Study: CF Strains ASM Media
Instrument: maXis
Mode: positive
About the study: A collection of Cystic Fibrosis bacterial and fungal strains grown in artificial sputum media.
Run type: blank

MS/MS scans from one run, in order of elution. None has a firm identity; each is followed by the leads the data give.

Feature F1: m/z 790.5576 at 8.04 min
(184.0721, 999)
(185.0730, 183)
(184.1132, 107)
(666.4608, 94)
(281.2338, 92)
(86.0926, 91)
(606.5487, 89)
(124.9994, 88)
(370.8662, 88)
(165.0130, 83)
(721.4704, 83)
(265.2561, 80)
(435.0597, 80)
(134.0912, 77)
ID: Probably PC 34:2;O2, C42H80NO10P, as [M+H]+.
Assigned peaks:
  m/z 606.5487 C38H72NO4+ loss of C4H9O6P
  m/z 184.1132 C13H14N+
  m/z 124.9994 C2H6O4P+

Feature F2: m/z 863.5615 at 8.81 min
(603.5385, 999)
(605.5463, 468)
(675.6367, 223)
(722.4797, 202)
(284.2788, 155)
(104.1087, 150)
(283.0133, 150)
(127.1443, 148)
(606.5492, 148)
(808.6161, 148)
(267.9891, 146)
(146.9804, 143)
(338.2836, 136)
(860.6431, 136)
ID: A weak lead: PI 36:2, C45H83O13P, [M+H]+.

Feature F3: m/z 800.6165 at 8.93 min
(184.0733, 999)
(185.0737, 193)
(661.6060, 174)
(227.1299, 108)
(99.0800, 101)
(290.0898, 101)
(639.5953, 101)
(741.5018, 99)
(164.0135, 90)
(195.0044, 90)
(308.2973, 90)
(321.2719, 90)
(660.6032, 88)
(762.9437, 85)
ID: Best ion formula, uncertain: C45H87NO8P+. Class: Glycerophospholipids.
Assigned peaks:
  m/z 660.6032 C39H83NO4P+ loss of C6H4O4
  m/z 308.2973 C20H38NO+
  m/z 195.0044 C5H8O6P+
  m/z 99.0800 C6H11O+

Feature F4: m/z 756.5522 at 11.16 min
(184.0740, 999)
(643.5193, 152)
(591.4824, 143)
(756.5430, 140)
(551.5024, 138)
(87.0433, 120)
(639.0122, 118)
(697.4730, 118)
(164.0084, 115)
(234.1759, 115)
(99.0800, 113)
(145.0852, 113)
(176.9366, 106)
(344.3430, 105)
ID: Probably PC 34:3, C42H78NO8P, as [M+H]+.
Assigned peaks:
  m/z 551.5024 C35H67O4+
  m/z 145.0852 C7H13O3+
  m/z 99.0800 C6H11O+
  m/z 87.0433 C4H7O2+

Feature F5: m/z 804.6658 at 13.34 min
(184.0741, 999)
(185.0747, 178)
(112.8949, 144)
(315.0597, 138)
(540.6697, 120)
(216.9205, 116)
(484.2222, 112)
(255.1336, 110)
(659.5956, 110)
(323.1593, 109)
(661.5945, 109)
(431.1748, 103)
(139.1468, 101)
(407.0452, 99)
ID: A weak lead: SM 40:1;O3, C45H91N2O7P, [M+H]+. The selected precursor is its M+1 isotope peak.
